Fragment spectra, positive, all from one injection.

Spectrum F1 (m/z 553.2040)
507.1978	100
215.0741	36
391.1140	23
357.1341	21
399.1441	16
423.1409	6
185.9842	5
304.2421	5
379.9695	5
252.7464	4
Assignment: Tentative composition C28H34NaO10+.
Structure candidates for C28H34O10 [M+Na]+, most likely first: Gomisin D, COc1cc2c(c(OC)c1OC)-c1c3cc4c(c1OCC(C)C(C)(O)C(=O)OC2C(C)(O)C(C)C3)OCO4: 31% | not listed: 69%
Assigned peaks: 357.1341: C20H21O6+ | 391.1140: C21H20NaO6+ | 399.1441: C22H23O7+ | 423.1409: C22H24NaO7+ | 507.1978: C27H32NaO8+ loss of CH2O2

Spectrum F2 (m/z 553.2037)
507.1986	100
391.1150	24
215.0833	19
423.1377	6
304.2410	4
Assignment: Tentative composition C28H34NaO10+.
Structure candidates for C28H34O10 [M+Na]+, most likely first: Gomisin D, COc1cc2c(c(OC)c1OC)-c1c3cc4c(c1OCC(C)C(C)(O)C(=O)OC2C(C)(O)C(C)C3)OCO4: 35% | not listed: 65%
Assigned peaks: 391.1150: C21H20NaO6+ | 507.1986: C27H32NaO8+ loss of CH2O2

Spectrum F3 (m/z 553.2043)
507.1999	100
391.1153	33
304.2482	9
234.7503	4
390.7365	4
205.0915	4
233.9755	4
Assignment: Tentative composition C28H34NaO10+. A better scan would help confirm this.
Structure candidates for C28H34O10 [M+Na]+, most likely first: Gomisin D, COc1cc2c(c(OC)c1OC)-c1c3cc4c(c1OCC(C)C(C)(O)C(=O)OC2C(C)(O)C(C)C3)OCO4: 22% | not listed: 78%
Assigned peaks: 391.1153: C21H20NaO6+ | 507.1999: C27H32NaO8+ loss of CH2O2

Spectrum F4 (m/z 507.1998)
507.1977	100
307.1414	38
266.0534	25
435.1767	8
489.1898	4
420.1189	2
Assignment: Tentative composition C27H32NaO8+. Possibly formed in the source.

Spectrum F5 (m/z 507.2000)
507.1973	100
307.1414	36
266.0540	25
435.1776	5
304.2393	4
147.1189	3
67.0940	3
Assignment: Tentative composition C27H32NaO8+. Possibly formed in the source.

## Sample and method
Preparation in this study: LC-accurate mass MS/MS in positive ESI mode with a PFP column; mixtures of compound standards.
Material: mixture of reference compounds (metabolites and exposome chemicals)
Method: positive ESI, PFP column
Run type: standard
Title: 2022 CASMI Contest - Raw Data
